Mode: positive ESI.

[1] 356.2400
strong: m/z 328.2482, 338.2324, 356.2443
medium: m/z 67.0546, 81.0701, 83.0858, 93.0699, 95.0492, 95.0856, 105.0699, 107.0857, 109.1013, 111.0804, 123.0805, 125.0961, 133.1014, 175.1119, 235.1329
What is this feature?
Low-mass fragments fit 133.1014 C10H13+, 109.1013 C8H13+, 107.0857 C8H11+, 105.0699 C8H9+, 95.0856 C7H11+, 93.0699 C7H9+, 83.0858 C6H11+, 81.0701 C6H9+, 67.0546 C5H7+. tR 3.2 min.

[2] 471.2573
strong: m/z 93.0702 [C7H9+], 95.0855 [C7H11+], 97.1014 [C7H13+], 99.0442 [C5H7O2+], 107.0857 [C8H11+], 109.1013 [C8H13+], 111.0442 [C6H7O2+], 125.0962 [C8H13O+], 140.0683, 143.1065 [C8H15O2+], 163.1118 [C11H15O+], 181.1226 [C11H17O2+], 191.1067 [C12H15O2+], 227.1276 [C12H19O4+]
medium: m/z 81.0700 [C6H9+], 121.1011 [C9H13+], 123.0805 [C8H11O+], 471.2607 [C24H39O9+ (precursor)]
What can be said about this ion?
Ion formula probably C24H39O9+. A better scan would help confirm this. tR 3.2 min.

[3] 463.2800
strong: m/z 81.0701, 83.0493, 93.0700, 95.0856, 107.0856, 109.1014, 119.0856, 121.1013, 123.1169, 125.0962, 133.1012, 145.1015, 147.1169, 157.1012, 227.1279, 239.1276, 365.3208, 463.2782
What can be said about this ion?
Low-mass fragments fit 157.1012 C12H13+, 147.1169 C11H15+, 145.1015 C11H13+, 133.1012 C10H13+, 123.1169 C9H15+, 121.1013 C9H13+, 119.0856 C9H11+, 109.1014 C8H13+, 107.0856 C8H11+, 95.0856 C7H11+, 93.0700 C7H9+, 83.0493 C5H7O+, 81.0701 C6H9+. Tentative formulas, best first: C25H39N2O6+, score 0.34; C23H44O7P+, score 0.16. tR 3.2 min.

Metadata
Organism or sample type: Homo sapiens
Mass spectrometer: Q Exactive
Time: day 7
Material: feces
Method: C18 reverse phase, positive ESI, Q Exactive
Extract: ethanol-water (9:1)
Tags: SEED, untargeted metabolomics, fecal
